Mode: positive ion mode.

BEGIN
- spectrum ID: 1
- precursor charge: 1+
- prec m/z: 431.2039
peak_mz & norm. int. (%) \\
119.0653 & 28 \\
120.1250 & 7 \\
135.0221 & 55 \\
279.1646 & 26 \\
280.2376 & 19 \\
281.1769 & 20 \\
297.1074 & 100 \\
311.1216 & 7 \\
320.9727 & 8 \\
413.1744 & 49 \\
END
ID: Composition C24H31O7+; not identified further. A better scan would help confirm this. Much of the strong signal is not assigned to this ion. Eluted at 10.3 min.

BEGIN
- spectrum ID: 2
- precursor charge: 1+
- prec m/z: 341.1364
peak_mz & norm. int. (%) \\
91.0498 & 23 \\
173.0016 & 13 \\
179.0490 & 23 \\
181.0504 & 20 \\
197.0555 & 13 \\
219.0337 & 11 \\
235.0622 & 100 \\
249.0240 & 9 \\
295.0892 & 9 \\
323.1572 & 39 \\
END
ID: Best ion formula, uncertain: C20H21O5+. A better scan would help confirm this. Eluted at 10.3 min.

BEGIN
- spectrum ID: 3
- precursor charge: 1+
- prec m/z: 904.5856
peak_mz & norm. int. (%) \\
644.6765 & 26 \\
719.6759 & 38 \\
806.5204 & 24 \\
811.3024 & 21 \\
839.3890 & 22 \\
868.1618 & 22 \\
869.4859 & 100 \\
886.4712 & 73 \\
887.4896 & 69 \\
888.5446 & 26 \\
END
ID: Best ion formula, uncertain: C47H87NO13P+. Much of the strong signal is not assigned to this ion. Eluted at 10.3 min.

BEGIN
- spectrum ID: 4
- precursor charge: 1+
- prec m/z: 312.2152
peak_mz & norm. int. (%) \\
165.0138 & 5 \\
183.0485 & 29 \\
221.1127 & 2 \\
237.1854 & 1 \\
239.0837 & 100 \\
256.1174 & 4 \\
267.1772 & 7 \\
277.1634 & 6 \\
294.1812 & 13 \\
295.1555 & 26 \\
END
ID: Best ion formula, uncertain: C17H30NO4+. A better scan would help confirm this. Much of the strong signal is not assigned to this ion. Eluted at 10.4 min.

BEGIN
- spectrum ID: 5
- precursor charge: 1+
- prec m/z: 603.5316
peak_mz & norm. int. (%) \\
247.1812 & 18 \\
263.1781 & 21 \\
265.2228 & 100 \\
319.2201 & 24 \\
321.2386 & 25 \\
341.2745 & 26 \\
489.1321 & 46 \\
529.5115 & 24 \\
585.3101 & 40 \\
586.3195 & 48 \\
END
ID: Best ion formula, uncertain: C39H71O4+. Much of the strong signal is not assigned to this ion. Eluted at 10.4 min.

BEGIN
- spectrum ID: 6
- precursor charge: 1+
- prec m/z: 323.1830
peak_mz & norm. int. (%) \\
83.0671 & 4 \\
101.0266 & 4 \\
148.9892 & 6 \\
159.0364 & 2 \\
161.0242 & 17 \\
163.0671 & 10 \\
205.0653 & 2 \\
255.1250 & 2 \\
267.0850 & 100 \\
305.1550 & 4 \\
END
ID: Best ion formula, uncertain: C18H27O5+. A better scan would help confirm this. Much of the strong signal is not assigned to this ion. Eluted at 10.7 min.

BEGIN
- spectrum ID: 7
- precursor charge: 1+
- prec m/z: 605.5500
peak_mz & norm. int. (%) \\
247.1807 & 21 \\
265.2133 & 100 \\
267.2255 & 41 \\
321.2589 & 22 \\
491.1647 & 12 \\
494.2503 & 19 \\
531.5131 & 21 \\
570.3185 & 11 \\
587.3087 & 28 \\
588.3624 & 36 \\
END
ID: Best ion formula, uncertain: C39H73O4+. A better scan would help confirm this. Eluted at 11.0 min.

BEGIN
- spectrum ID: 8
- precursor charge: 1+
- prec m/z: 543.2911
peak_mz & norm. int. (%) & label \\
135.0272 & 12 &  \\
173.0667 & 19 &  \\
185.0655 & 5 &  \\
191.0753 & 8 &  \\
209.0952 & 100 & C15H13O+ \\
341.1748 & 13 & C22H21N4+ \\
375.2196 & 35 &  \\
469.2329 & 5 &  \\
525.2499 & 10 &  \\
526.1520 & 15 &  \\
END
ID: [M+H]+ of C28H34N10O2; best candidate, uncertain: Cn1cc(Nc2nccc(-c3ccc4c(c3)CN(C3COC3)CCC4NC(=O)c3cn(C(C)(C)C)nn3)n2)cn1. A better scan would help confirm this. (p = 0.64). Eluted at 11.1 min.
Ranked candidates for C28H34N10O2 [M+H]+: Cn1cc(Nc2nccc(-c3ccc4c(c3)CN(C3COC3)CCC4NC(=O)c3cn(C(C)(C)C)nn3)n2)cn1: 0.64; something else: 0.36

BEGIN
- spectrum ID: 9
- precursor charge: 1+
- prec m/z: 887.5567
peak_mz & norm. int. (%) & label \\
282.9577 & 37 &  \\
341.3334 & 6 &  \\
343.3176 & 3 &  \\
583.5040 & 2 &  \\
605.5968 & 18 &  \\
627.5703 & 100 & C42H75O3+ \\
645.6901 & 3 &  \\
852.4189 & 4 &  \\
869.5953 & 7 &  \\
870.5528 & 4 &  \\
END
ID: Probably PI 36:1, C45H85O13P, as [M+Na]+. A better scan would help confirm this. (p = 0.78). Eluted at 11.2 min.

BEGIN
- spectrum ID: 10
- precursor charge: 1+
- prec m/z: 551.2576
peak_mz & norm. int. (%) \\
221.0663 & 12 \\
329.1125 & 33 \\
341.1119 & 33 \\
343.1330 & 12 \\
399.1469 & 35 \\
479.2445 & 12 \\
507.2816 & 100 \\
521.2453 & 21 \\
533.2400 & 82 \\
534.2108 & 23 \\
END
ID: Best ion formula, uncertain: C30H40NaO8+. A better scan would help confirm this. Eluted at 11.2 min.

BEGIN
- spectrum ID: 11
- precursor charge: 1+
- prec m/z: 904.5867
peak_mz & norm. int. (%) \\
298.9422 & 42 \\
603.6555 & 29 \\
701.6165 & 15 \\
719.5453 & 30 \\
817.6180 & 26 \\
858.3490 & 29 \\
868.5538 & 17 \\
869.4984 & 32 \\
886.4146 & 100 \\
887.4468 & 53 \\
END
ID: Best ion formula, uncertain: C47H87NO13P+. Eluted at 11.3 min.

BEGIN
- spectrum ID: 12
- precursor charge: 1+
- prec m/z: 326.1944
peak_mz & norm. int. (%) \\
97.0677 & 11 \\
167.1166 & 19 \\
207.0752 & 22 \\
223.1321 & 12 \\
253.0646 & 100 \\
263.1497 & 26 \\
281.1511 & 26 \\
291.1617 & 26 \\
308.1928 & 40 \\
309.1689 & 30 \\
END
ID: Best ion formula, uncertain: C17H28NO5+. Much of the strong signal is not assigned to this ion. Eluted at 11.4 min.

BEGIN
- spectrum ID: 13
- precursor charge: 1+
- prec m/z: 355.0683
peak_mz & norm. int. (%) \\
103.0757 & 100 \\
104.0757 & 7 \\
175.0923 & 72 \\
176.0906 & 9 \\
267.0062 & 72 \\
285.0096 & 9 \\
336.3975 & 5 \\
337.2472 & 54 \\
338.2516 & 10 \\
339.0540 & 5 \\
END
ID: Reads as siloxane background ion. A better scan would help confirm this. (p = 0.93). Eluted at 11.4 min.

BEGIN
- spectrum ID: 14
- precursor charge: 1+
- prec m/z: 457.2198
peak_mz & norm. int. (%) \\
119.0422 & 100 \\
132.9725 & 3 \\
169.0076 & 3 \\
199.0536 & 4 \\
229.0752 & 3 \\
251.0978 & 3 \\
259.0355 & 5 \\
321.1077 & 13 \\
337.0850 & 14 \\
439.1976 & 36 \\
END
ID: Best ion formula, uncertain: C26H33O7+. This ion alone may not settle the call. Much of the strong signal is not assigned to this ion. Eluted at 11.4 min.

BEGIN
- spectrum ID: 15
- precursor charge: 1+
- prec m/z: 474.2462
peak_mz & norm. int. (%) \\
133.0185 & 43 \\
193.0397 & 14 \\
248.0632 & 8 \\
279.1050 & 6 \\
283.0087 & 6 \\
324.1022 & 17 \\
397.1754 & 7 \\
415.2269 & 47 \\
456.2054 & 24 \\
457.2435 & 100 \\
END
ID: Best ion formula, uncertain: C26H36NO7+. A better scan would help confirm this. Much of the strong signal is not assigned to this ion. Eluted at 11.4 min.

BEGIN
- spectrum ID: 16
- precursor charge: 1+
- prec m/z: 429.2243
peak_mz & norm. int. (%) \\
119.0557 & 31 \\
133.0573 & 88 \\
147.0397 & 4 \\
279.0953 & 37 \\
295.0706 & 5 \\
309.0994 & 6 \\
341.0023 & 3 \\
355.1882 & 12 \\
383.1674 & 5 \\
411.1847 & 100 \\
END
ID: Best ion formula, uncertain: C25H33O6+. A better scan would help confirm this. Much of the strong signal is not assigned to this ion. Eluted at 11.5 min.

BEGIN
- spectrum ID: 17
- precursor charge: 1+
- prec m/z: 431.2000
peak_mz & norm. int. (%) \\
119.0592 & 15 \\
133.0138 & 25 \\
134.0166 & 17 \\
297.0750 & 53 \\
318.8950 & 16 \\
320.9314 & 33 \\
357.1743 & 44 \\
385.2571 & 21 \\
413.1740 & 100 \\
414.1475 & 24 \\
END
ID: Best ion formula, uncertain: C22H32NaO7+. A better scan would help confirm this. Much of the strong signal is not assigned to this ion. Eluted at 11.5 min.

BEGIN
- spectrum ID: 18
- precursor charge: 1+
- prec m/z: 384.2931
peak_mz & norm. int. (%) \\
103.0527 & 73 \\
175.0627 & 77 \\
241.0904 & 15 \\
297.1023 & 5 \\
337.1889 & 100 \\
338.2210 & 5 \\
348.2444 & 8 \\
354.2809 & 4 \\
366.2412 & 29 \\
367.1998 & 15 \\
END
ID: Composition C18H42NO7+; not identified further. A better scan would help confirm this. Much of the strong signal is not assigned to this ion. Eluted at 11.5 min.

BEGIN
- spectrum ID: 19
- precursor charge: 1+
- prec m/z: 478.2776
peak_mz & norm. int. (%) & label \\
191.1305 & 1 &  \\
219.0552 & 2 &  \\
237.0921 & 4 &  \\
265.1698 & 6 &  \\
293.1289 & 11 &  \\
397.2281 & 2 &  \\
422.1413 & 3 &  \\
443.2419 & 100 & C26H35O6+ \\
460.1544 & 7 &  \\
461.2203 & 12 &  \\
END
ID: C26H40NO7+; most likely C26H36O7 as [M+NH4]+. No structure assigned. Likely class: Benzene and substituted derivatives. A better scan would help confirm this. (p = 0.92). Eluted at 11.6 min.
Ranked candidates for C26H36O7 [M+NH4]+: CCCCOCC(O)COc1ccc(C(C)(C)c2ccc(OCC(O)COC=O)cc2)cc1 (in silico): 0.14; CC(C)COCC(O)COc1ccc(C(C)(C)c2ccc(OCC(O)COC=O)cc2)cc1 (in silico): 0.05; something else: 0.81

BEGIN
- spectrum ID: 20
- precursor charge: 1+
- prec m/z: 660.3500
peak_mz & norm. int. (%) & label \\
173.0700 & 35 &  \\
191.0248 & 2 &  \\
457.2596 & 1 &  \\
475.2632 & 10 &  \\
493.2788 & 100 & C27H41O8+ \\
607.3386 & 1 &  \\
624.6862 & 3 &  \\
625.3403 & 26 &  \\
642.4946 & 4 &  \\
643.3622 & 14 &  \\
END
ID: [M+NH4]+ of C39H46O8, probably CC(C)(c1ccc(OCC(O)CO)cc1)c1ccc(OCC(O)COc2ccc(C(C)(C)c3ccc(OCC4CO4)cc3)cc2)cc1. Likely class: Benzene and substituted derivatives. A better scan would help confirm this. (p = 0.72). Eluted at 11.7 min.
Ranked candidates for C39H46O8 [M+NH4]+: CC(C)(c1ccc(OCC(O)CO)cc1)c1ccc(OCC(O)COc2ccc(C(C)(C)c3ccc(OCC4CO4)cc3)cc2)cc1: 0.72; something else: 0.28

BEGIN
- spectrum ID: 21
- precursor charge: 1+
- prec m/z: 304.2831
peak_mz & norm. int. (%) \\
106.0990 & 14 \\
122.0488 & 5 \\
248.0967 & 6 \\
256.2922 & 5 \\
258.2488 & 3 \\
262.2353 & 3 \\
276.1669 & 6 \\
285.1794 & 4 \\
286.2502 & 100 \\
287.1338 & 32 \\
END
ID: Best ion formula, uncertain: C17H38NO3+. (p = 0.66). Eluted at 11.8 min.

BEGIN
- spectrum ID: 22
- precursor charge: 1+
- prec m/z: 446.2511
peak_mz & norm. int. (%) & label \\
335.1396 & 4 &  \\
353.2520 & 4 &  \\
355.2151 & 6 &  \\
390.2355 & 5 &  \\
391.2057 & 8 &  \\
411.2370 & 4 &  \\
415.2027 & 13 &  \\
428.2942 & 14 &  \\
429.2263 & 100 & C25H33O6+ \\
430.0802 & 13 &  \\
END
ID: C25H36NO6+; most likely C25H32O6 as [M+NH4]+. No structure assigned. A better scan would help confirm this. (p = 0.71). Eluted at 11.8 min.

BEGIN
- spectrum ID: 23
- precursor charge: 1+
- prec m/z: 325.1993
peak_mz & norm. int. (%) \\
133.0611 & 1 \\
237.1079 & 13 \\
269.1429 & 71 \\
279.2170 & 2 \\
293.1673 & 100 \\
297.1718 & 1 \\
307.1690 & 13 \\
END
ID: Best ion formula, uncertain: C18H29O5+. A better scan would help confirm this. Much of the strong signal is not assigned to this ion. Eluted at 11.8 min.

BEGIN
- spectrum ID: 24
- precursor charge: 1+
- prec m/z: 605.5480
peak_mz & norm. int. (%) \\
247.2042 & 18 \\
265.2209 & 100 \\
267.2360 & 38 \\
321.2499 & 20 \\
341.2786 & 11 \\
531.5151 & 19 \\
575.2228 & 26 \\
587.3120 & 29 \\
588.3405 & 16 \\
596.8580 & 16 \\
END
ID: Composition C39H73O4+; not identified further. A better scan would help confirm this. Eluted at 11.9 min.

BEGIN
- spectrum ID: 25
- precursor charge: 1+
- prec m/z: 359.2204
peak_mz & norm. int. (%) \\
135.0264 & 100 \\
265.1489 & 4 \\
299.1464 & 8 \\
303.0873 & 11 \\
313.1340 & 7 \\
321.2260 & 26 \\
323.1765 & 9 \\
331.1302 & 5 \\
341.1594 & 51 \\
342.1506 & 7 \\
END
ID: Best ion formula, uncertain: C22H31O4+. A better scan would help confirm this. Much of the strong signal is not assigned to this ion. Eluted at 12.0 min.

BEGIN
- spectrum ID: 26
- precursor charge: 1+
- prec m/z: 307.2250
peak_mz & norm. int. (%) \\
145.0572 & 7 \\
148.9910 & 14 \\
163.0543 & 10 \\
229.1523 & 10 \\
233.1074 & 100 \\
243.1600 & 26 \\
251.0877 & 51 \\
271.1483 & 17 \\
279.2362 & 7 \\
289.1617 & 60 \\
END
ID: Composition C19H31O3+; not identified further. A better scan would help confirm this. Much of the strong signal is not assigned to this ion. Eluted at 12.0 min.

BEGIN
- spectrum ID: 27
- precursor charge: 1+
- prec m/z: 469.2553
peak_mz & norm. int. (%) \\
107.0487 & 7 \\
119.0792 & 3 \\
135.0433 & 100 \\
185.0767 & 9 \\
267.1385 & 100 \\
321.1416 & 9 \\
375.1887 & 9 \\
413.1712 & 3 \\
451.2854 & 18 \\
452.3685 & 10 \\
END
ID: Best ion formula, uncertain: C28H37O6+. A better scan would help confirm this. Eluted at 12.0 min.

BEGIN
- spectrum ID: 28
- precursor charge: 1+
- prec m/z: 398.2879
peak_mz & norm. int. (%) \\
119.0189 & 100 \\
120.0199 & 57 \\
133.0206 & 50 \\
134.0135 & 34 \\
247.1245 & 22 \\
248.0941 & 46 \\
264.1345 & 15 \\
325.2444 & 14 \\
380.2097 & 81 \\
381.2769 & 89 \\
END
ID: Best ion formula, uncertain: C22H40NO5+. A better scan would help confirm this. Much of the strong signal is not assigned to this ion. Eluted at 12.1 min.

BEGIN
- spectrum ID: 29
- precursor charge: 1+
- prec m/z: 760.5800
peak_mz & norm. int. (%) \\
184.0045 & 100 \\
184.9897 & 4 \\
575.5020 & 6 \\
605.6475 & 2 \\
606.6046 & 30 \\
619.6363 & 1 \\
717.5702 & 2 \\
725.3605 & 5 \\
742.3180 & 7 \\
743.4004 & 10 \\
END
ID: Composition C42H83NO8P+; not identified further. A better scan would help confirm this. Eluted at 12.1 min.

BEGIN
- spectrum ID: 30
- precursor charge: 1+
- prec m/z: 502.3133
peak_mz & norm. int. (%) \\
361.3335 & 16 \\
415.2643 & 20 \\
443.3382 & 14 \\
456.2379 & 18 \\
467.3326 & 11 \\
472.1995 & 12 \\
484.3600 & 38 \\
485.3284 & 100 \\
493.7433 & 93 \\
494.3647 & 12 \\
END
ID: Best ion formula, uncertain: C29H44NO6+. A better scan would help confirm this. Much of the strong signal is not assigned to this ion. Eluted at 12.2 min.

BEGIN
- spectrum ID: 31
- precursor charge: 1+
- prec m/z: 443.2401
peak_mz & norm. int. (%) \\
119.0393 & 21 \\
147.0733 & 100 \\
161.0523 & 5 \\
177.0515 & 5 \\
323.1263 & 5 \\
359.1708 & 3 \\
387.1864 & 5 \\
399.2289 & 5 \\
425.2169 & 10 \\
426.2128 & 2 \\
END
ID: Best ion formula, uncertain: C26H35O6+. A better scan would help confirm this. Much of the strong signal is not assigned to this ion. Eluted at 12.3 min.

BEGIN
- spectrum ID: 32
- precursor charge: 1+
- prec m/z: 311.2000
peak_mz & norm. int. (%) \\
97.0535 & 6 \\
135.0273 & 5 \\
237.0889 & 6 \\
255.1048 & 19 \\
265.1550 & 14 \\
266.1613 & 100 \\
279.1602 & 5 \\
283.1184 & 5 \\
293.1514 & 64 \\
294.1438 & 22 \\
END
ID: Best ion formula, uncertain: C21H27O2+. A better scan would help confirm this. Much of the strong signal is not assigned to this ion. Eluted at 12.3 min.

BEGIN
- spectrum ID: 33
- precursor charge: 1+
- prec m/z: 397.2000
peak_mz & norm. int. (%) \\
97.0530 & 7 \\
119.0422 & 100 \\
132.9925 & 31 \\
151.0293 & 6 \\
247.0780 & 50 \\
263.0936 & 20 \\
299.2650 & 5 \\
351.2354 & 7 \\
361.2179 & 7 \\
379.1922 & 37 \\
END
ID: Best ion formula, uncertain: C22H26FN4O2+. A better scan would help confirm this. Much of the strong signal is not assigned to this ion. Eluted at 12.4 min.

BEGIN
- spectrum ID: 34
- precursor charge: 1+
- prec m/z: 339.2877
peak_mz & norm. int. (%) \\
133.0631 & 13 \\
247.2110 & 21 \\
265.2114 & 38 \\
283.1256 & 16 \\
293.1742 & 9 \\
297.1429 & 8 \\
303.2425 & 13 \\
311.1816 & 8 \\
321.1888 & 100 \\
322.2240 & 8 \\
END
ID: Composition C21H39O3+; not identified further. A better scan would help confirm this. Much of the strong signal is not assigned to this ion. Eluted at 12.4 min.

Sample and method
Sample origin: Homo sapiens
Acquired on: LTQ Orbitrap Velos
Preparation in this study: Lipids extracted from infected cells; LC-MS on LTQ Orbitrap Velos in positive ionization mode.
Strain: 2B4
Time: 0 h post-infection
Treatment: icSARS-CoV infection
Material: cells
Dose: MOI 5
Method: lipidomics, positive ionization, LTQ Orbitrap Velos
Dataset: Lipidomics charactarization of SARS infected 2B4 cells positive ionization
